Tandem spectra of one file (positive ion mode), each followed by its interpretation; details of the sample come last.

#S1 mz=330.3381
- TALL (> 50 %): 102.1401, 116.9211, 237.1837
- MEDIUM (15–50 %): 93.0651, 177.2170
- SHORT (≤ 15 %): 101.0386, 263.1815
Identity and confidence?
Tentative composition C20H44NO2+. Some main peaks are unassigned, so the spectrum may be mixed. Observed at 9.9 min.

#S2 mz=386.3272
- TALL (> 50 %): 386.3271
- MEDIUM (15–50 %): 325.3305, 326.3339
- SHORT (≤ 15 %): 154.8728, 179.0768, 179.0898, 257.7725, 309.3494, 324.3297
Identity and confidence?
Tentative composition C22H44NO4+. This scan alone may not settle the call. Observed at 10.0 min.

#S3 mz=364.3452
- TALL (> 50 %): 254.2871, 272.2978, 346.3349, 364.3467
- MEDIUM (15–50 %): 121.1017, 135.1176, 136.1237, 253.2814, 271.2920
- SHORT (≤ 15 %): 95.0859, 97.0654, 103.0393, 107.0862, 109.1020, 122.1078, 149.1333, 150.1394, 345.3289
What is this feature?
Losses from the precursor: H2O to 346.3349. Fragments with one fitting formula: 149.1333 C11H17+, 135.1176 C10H15+, 121.1017 C9H13+, 109.1020 C8H13+, 107.0862 C8H11+, 103.0393 C4H7O3+, 97.0654 C6H9O+, 95.0859 C7H11+. Observed at 10.0 min.

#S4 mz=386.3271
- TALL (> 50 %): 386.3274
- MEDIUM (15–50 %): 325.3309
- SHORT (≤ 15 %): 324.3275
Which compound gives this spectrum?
Tentative composition C22H44NO4+. This scan alone may not settle the call. Observed at 10.0 min.

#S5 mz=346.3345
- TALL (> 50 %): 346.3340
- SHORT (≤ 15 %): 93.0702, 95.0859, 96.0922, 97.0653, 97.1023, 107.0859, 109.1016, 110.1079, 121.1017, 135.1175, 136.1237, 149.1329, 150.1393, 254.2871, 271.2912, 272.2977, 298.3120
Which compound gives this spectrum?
Fragments with one fitting formula: 135.1175 C10H15+, 121.1017 C9H13+, 109.1016 C8H13+, 107.0859 C8H11+, 97.0653 C6H9O+, 95.0859 C7H11+, 93.0702 C7H9+. Observed at 10.0 min.

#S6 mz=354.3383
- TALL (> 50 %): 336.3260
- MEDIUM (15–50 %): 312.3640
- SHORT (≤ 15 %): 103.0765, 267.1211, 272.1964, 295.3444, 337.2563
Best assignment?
Tentative composition C22H44NO2+. Observed at 10.1 min.

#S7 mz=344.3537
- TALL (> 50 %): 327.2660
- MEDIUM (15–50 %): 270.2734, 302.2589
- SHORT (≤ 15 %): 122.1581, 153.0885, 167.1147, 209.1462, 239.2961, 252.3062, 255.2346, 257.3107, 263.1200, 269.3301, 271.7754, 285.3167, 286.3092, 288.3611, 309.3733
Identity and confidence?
Tentative composition C21H46NO2+. This scan alone may not settle the call. Some main peaks are unassigned, so the spectrum may be mixed. Observed at 10.1 min.

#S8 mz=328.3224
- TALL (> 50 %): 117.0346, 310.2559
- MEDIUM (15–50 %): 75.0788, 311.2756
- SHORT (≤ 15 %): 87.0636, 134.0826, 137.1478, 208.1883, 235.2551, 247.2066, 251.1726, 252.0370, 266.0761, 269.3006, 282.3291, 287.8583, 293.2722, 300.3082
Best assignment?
Tentative composition C20H42NO2+. Some main peaks are unassigned, so the spectrum may be mixed. Observed at 10.1 min.

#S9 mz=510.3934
- TALL (> 50 %): 104.1073 [C5H14NO+], 510.3939 [C26H57NO6P+ (precursor)]
- SHORT (≤ 15 %): 125.0004, 184.0740 [C5H15NO4P+]
What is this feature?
Likely the lipid LPC O-18:0 (C26H56NO6P, [M+H]+). Observed at 10.2 min.

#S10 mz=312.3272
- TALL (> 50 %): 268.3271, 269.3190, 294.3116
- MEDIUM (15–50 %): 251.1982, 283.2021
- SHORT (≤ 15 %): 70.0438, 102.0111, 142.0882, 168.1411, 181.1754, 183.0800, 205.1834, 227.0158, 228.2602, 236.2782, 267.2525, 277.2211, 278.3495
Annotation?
Tentative composition C20H42NO+. This scan alone may not settle the call. Some main peaks are unassigned, so the spectrum may be mixed. Observed at 10.2 min.

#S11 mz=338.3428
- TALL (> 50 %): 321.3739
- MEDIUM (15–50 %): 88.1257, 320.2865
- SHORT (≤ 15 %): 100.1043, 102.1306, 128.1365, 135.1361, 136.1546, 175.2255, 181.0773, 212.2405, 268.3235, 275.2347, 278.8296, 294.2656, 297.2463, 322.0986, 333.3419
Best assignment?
Tentative composition C22H44NO+. This scan alone may not settle the call. Some main peaks are unassigned, so the spectrum may be mixed. Observed at 10.2 min.

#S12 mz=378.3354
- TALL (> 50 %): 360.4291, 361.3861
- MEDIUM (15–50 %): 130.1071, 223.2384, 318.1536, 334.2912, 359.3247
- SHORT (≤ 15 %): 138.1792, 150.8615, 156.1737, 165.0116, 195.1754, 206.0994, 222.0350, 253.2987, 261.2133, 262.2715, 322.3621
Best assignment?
Composition C22H45NNaO2+; not identified further. This ion alone may not settle the call. Some main peaks are unassigned, so the spectrum may be mixed. Observed at 10.2 min.

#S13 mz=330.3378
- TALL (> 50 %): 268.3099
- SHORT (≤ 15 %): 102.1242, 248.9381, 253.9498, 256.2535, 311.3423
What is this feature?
Tentative composition C20H44NO2+. Observed at 10.3 min.

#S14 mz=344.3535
- TALL (> 50 %): 327.3261 [C21H43O2+ (NH3 lost)]
- MEDIUM (15–50 %): 263.1315, 283.3321
- SHORT (≤ 15 %): 85.1159, 96.0724, 198.1031, 244.1852, 302.2882, 308.2219, 328.2235
What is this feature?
Tentatively Heneicosanoic acid, CCCCCCCCCCCCCCCCCCCCC(=O)O or a related isomer (C21H42O2, [M+NH4]+). Observed at 10.3 min.
Ranked candidates for C21H42O2 [M+NH4]+: Heneicosanoic acid, CCCCCCCCCCCCCCCCCCCCC(=O)O (0.53); Ethyl nonadecanoate, CCCCCCCCCCCCCCCCCCC(=O)OCC (0.08); other (0.39)

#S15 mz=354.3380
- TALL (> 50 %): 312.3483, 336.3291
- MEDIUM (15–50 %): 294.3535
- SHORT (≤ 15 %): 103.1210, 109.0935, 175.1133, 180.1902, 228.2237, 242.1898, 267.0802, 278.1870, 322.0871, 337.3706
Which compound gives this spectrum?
Composition C22H44NO2+; not identified further. Some main peaks are unassigned, so the spectrum may be mixed. Observed at 10.3 min.

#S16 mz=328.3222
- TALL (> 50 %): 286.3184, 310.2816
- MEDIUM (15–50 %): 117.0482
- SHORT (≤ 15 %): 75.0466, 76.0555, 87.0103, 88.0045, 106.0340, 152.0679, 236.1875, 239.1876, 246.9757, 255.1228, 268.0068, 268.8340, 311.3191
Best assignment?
Tentative composition C20H42NO2+. Some main peaks are unassigned, so the spectrum may be mixed. Observed at 10.3 min.

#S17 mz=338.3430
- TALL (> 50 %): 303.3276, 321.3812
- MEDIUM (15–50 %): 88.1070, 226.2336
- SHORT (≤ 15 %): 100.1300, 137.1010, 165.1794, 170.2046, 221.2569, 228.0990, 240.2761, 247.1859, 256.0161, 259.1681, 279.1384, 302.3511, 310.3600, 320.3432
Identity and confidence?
Tentative composition C22H44NO+. This scan alone may not settle the call. Some main peaks are unassigned, so the spectrum may be mixed. Observed at 10.4 min.

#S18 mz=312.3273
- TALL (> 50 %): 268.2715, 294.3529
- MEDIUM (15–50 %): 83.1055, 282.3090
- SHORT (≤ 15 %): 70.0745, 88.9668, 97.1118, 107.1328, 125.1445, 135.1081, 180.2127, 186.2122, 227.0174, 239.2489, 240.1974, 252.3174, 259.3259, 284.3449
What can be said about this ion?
Tentative composition C20H42NO+. This scan alone may not settle the call. Some main peaks are unassigned, so the spectrum may be mixed. Observed at 10.4 min.

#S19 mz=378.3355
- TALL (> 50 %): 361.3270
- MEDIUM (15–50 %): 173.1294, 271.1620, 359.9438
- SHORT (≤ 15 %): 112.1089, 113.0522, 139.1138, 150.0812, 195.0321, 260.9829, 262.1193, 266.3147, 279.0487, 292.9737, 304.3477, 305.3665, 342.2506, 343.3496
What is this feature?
Composition C22H45NNaO2+; not identified further. This ion alone may not settle the call. Some main peaks are unassigned, so the spectrum may be mixed. Observed at 10.4 min.

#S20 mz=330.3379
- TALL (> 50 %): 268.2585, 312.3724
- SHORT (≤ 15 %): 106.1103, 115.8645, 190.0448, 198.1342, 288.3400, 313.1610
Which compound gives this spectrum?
Tentative composition C20H44NO2+. Some main peaks are unassigned, so the spectrum may be mixed. Observed at 10.4 min.

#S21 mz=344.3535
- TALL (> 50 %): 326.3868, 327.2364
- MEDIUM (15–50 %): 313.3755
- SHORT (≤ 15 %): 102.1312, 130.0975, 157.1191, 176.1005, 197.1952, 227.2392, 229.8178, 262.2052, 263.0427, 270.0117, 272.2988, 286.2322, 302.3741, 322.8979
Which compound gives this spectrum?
Tentative composition C21H46NO2+. Some main peaks are unassigned, so the spectrum may be mixed. Observed at 10.4 min.

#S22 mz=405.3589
- TALL (> 50 %): 133.0864
- MEDIUM (15–50 %): 151.0969 [C6H15O4+], 177.1128, 195.1233 [C8H19O5+]
- SHORT (≤ 15 %): 90.1270, 90.9609, 97.1017 [C7H13+], 99.1173, 107.0708 [C4H11O3+], 113.1325, 113.9876, 123.1067, 224.2571, 249.2945, 309.0485, 361.9255, 376.3958, 385.8429
What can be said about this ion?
C23H49O5+; most likely C23H48O5 as [M+H]+. No structure assigned. Class: Organooxygen compounds. Observed at 10.5 min.
Ranked candidates for C23H48O5 [M+H]+: 2-[2-[2-(2-pentadecoxyethoxy)ethoxy]ethoxy]ethanol, CCCCCCCCCCCCCCCOCCOCCOCCOCCO (0.30); other (0.70)

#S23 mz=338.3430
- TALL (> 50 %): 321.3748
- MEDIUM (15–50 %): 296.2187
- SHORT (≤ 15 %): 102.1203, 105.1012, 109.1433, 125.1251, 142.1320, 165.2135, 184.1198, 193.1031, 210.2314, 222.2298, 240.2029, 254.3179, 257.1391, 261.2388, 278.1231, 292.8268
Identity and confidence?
Composition C22H44NO+; not identified further. This scan alone may not settle the call. Some main peaks are unassigned, so the spectrum may be mixed. Observed at 10.6 min.

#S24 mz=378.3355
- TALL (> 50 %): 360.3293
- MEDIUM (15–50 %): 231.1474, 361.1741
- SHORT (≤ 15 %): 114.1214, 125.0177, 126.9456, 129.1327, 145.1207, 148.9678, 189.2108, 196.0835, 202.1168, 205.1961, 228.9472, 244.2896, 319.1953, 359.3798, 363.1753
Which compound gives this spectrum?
Composition C22H45NNaO2+; not identified further. This ion alone may not settle the call. Observed at 10.6 min.

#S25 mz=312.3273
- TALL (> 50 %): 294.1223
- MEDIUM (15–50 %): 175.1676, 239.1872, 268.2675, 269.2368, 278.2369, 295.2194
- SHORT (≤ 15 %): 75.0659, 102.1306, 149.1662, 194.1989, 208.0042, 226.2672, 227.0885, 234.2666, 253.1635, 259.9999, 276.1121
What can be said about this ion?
Tentative composition C20H42NO+. This scan alone may not settle the call. Some main peaks are unassigned, so the spectrum may be mixed. Observed at 10.6 min.

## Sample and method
Organism: Homo sapiens
Mass spectrometer: LTQ Orbitrap Velos
Preparation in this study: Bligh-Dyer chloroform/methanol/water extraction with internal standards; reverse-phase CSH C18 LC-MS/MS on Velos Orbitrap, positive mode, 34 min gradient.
Strain: HEK293T
Material: cells
Treatment: viral protein orf6 plasmid
Time: 48 h
Study: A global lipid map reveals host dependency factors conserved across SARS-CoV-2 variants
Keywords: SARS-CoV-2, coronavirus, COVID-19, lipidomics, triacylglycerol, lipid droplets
